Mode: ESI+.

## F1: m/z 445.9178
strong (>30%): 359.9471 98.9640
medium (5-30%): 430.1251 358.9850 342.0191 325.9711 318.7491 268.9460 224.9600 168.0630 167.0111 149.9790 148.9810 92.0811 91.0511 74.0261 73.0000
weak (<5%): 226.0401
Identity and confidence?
Likely inorganic or metal-containing ion. It comes off at 152 s.

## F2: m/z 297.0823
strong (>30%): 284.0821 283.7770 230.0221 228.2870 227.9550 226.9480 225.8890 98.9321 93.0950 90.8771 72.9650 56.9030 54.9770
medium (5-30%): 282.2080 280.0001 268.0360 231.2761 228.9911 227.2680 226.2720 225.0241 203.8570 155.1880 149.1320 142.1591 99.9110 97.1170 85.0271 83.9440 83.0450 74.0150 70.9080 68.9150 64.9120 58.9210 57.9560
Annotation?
Unknown. It comes off at 154 s.

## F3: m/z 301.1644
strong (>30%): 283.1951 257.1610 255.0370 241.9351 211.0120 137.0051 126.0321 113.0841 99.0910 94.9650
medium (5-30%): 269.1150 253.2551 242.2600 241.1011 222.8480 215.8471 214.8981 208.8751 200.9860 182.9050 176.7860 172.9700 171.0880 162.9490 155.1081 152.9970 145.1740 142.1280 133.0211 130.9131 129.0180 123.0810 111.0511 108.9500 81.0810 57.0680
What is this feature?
Unknown. It comes off at 153 s.

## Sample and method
Source: Homo sapiens
Acquired on: Orbitrap Eclipse
Preparation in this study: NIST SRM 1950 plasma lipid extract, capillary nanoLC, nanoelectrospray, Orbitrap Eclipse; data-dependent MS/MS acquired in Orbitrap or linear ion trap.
Method: MS/MS in quadrupole linear ion trap
Material: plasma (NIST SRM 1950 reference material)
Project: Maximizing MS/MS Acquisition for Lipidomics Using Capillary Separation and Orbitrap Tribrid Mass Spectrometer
Keywords: lipidomics, nanoLC, tribrid instrument
